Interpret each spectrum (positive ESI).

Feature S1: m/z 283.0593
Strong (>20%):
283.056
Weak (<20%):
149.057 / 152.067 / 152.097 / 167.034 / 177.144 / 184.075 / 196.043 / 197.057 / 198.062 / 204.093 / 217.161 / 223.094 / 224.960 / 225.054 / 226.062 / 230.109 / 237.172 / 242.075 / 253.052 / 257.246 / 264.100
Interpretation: No annotation. tR 287 s.

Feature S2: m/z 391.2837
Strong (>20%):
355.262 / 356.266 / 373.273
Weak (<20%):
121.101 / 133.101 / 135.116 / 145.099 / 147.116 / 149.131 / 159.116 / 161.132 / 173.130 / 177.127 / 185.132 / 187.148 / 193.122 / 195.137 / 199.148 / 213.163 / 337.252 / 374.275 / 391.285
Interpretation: Precursor loses H2O to 373.273, 2 H2O to 355.262, 3 H2O to 337.252. [M+H-H2O]+ of C24H40O5; probably cholic acid, CC(CCC(=O)O)C1CCC2C3C(O)CC4CC(O)CCC4(C)C3CC(O)C12C or a near isomer. Class: Steroids and steroid derivatives. (p = 0.75). tR 299 s.
Ranked candidates: cholic acid, CC(CCC(=O)O)C1CCC2C3C(O)CC4CC(O)CCC4(C)C3CC(O)C12C as [M+H-H2O]+: 0.18; CC(CCC(=O)O)C1CCC2C3CCC4CC(O)CCC4(C)C34OC4CC12C as [M+H]+: 0.04; 3beta-Hydroxy-11-oxo-5beta-cholan-24-oic Acid, CC(CCC(=O)O)C1CCC2C3CCC4CC(O)CCC4(C)C3C(=O)CC12C as [M+H]+: 0.04; CC(CCC(=O)O)C1CCC2C3C(O)CC4CC(O)CCC4(C)C3C(O)CC12C as [M+H-H2O]+: 0.04; 3alpha,12alpha,15alpha-Trihydroxy-5beta-cholan-24-oic Acid, CC(CCC(=O)O)C1CC(O)C2C3CCC4CC(O)CCC4(C)C3CC(O)C12C as [M+H-H2O]+: 0.04; other: 0.66

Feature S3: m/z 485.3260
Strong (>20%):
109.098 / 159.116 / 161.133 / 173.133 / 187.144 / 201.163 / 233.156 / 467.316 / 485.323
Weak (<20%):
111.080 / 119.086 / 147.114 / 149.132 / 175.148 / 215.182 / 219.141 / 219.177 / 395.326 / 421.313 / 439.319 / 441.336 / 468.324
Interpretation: Precursor loses CO2 to 441.336, CH2O2 to 439.319. Tentative composition C30H45O5+. This scan alone may not settle the call. tR 301 s.

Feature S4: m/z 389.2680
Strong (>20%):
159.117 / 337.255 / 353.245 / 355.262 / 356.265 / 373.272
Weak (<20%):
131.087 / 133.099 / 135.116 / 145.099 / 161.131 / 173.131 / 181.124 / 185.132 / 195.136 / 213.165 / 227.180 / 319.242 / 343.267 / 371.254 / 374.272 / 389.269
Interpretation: Precursor loses 2 H2O to 353.245. Tentative composition C24H37O4+. tR 310 s.

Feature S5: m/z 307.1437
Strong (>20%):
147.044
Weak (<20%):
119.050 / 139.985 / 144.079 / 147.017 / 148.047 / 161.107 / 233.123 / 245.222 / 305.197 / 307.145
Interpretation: Low-mass fragments fit 161.107 C10H13N2+. Candidate ion formulas, none certain: C19H19N2O2+, score 0.96. If right, neutral C19H18N2O2, [M+H]+. tR 283 s.

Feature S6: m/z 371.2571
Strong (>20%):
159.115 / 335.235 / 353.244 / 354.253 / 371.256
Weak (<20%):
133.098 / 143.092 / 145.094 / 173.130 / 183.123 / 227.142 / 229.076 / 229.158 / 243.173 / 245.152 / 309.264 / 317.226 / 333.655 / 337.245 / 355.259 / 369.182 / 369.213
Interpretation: Precursor loses 2 H2O to 335.235. Composition C24H35O3+; not identified further. tR 308 s.

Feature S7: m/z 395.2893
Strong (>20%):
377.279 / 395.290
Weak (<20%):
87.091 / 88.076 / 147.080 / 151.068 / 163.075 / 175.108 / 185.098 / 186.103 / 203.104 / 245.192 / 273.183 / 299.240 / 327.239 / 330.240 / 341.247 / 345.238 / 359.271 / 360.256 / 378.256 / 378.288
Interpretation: Precursor loses H2O to 377.279. Tentative composition C22H39N2O4+. This scan alone may not settle the call. (p = 0.79). tR 296 s.

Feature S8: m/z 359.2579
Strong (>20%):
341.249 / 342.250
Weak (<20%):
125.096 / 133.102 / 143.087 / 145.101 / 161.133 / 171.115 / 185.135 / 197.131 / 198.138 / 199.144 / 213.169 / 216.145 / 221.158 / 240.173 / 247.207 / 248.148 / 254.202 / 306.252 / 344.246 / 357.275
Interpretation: Tentative composition C23H35O3+. tR 303 s.

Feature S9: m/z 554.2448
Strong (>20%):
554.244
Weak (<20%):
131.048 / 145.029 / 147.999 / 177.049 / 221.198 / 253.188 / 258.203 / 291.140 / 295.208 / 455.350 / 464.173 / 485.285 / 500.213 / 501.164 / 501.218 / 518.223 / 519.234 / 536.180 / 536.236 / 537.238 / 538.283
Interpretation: Precursor loses 2 H2O to 518.223, 3 H2O to 500.213. tR 274 s.

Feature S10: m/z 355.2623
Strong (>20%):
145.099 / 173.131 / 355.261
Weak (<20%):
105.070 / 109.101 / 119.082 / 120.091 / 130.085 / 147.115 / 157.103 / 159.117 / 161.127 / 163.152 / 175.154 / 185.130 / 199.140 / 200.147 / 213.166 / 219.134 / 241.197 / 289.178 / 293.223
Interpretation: Composition C24H35O2+; not identified further. Some main peaks are unassigned, so the spectrum may be mixed. tR 301 s.

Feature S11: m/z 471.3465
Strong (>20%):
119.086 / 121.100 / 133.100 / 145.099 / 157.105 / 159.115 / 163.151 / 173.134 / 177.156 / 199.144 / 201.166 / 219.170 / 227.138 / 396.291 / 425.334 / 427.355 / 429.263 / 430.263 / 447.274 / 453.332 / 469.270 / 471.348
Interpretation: Precursor loses CO2 to 427.355. Composition C30H47O4+; not identified further. Some main peaks are unassigned, so the spectrum may be mixed. tR 307 s.

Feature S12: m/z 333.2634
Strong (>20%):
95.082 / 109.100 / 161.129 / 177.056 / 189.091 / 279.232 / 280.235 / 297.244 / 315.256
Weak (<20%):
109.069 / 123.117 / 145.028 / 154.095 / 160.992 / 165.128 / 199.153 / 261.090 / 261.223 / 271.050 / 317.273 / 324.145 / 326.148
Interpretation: Precursor loses 3 H2O to 279.232. Composition C18H37O5+; not identified further. tR 286 s.

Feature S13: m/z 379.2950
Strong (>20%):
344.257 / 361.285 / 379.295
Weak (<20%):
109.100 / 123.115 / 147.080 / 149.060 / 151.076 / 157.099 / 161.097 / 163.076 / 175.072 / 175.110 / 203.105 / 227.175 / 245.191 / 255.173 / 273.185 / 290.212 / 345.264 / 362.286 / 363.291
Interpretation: Precursor loses H2O + NH3 to 344.257. Tentative composition C22H39N2O3+. This scan alone may not settle the call. tR 301 s.

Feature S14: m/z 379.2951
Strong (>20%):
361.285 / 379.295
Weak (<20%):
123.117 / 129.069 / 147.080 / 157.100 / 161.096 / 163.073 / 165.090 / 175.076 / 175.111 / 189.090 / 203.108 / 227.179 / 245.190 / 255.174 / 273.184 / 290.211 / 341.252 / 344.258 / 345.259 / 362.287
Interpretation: Precursor loses H2O to 361.285, H2O + NH3 to 344.258. C22H39N2O3+; most likely C22H38N2O3 as [M+H]+. No structure assigned. tR 303 s.

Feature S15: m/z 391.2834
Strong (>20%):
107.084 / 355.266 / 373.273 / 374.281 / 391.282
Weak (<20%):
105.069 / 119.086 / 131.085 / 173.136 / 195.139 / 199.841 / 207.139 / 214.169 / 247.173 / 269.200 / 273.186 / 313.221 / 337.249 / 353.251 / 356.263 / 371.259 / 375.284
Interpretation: Composition C24H39O4+; not identified further. tR 288 s.

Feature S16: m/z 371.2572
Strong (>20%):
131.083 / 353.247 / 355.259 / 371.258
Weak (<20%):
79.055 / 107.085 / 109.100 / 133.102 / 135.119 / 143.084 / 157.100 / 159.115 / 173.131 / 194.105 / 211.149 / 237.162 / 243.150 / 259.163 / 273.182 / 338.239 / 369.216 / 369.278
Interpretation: Precursor loses H2O to 353.247. Composition C24H35O3+; not identified further. tR 279 s.

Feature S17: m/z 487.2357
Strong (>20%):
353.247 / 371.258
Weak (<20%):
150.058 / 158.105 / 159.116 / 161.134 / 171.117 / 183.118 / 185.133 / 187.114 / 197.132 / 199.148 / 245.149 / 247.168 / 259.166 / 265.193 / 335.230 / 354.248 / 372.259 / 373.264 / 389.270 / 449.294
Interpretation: Composition C24H39O8S+; not identified further. Another ion of the same compound would help confirm this. tR 278 s.

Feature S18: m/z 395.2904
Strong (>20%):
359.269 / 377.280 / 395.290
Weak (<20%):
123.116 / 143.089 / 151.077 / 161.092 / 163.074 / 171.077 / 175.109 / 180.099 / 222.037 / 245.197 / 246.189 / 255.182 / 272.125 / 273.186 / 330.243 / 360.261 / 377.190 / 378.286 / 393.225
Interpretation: Precursor loses H2O to 377.280, 2 H2O to 359.269. Tentative composition C22H39N2O4+. This scan alone may not settle the call. tR 293 s.

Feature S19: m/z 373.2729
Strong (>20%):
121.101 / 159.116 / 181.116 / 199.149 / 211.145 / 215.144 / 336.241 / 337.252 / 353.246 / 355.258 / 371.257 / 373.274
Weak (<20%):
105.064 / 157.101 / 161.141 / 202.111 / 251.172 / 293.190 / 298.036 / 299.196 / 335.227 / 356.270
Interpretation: Precursor loses 2 H2O to 337.252. Composition C24H37O3+; not identified further. tR 307 s.

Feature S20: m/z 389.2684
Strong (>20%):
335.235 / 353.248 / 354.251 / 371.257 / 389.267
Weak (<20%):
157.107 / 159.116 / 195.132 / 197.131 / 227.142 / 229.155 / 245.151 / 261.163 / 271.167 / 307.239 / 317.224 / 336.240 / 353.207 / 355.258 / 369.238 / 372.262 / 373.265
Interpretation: Precursor loses H2O to 371.257, 2 H2O to 353.248, 3 H2O to 335.235. Composition C24H37O4+; not identified further. tR 308 s.

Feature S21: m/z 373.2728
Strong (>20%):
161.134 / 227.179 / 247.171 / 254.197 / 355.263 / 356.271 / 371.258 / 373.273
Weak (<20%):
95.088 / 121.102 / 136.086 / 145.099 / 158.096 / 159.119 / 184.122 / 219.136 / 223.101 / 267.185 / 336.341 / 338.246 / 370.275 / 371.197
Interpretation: Precursor loses H2O to 355.263. Composition C24H37O3+; not identified further. tR 282 s.

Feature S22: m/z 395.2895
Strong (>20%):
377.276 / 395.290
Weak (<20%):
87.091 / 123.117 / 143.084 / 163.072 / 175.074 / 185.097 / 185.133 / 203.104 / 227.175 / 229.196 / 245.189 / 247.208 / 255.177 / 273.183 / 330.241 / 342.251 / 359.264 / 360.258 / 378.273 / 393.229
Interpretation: Tentative composition C22H39N2O4+. This scan alone may not settle the call. tR 294 s.

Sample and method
Organism: Mus musculus
Mass spectrometer: maXis
Health: autism spectrum disorder model
Data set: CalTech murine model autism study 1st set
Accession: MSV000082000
